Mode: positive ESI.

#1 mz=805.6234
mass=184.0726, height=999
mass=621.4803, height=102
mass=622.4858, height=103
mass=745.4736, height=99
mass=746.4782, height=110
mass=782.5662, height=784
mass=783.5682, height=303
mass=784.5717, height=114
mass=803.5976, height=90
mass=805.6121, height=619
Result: Best ion formula, uncertain: C47H86N2O6P+. A better scan would help confirm this. RT = 376 s

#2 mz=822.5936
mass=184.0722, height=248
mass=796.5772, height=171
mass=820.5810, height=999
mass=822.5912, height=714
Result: Best ion formula, uncertain: C45H86NNaO8P+. RT = 400 s

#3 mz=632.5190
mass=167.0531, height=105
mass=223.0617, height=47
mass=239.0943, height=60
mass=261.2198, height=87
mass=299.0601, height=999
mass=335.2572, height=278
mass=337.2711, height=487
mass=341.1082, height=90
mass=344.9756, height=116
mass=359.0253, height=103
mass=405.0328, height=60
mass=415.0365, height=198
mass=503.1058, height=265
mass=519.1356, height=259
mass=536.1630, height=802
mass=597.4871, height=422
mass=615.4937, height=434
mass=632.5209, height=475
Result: Best ion formula, uncertain: C39H70NO5+. A better scan would help confirm this. RT = 419 s

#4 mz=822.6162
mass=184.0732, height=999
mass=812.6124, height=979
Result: Tentatively the lipid PC O-40:6 (C48H86NO7P, [M+H]+). The selected precursor is its M+2 isotope peak. Confidence 0.64. RT = 442 s

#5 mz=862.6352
mass=184.0728, height=281 C5H15NO4P+
mass=836.6130, height=999 C48H87NO8P+ (loss of C2H2)
mass=862.6293, height=636 precursor
Result: C50H89NO8P+; most likely C50H88NO8P as [M+H]+. No structure assigned. Likely class: Glycerophospholipids. Confidence 0.72. RT = 443 s

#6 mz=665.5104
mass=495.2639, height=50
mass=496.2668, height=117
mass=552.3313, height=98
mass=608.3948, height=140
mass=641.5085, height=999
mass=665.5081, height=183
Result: Best ion formula, uncertain: C41H70NaO5+. Another ion of the same compound would help confirm this. RT = 468 s

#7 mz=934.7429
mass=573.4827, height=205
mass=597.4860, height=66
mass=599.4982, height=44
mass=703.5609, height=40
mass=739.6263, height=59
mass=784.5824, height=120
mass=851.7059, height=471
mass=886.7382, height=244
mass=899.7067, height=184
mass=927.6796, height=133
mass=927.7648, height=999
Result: Ion formula C57H101NNaO7+; adduct and structure open. Another ion of the same compound would help confirm this. RT = 531 s

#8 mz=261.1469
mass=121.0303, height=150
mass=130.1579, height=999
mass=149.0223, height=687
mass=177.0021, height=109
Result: Best ion formula, uncertain: C16H21O3+. Another ion of the same compound would help confirm this. Some main peaks are unassigned, so the spectrum may be mixed. RT = 552 s

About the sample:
Sample origin: Homo sapiens
Study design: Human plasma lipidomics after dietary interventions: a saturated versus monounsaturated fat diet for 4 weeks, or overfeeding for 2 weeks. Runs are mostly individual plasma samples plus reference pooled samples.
Material: plasma
Study: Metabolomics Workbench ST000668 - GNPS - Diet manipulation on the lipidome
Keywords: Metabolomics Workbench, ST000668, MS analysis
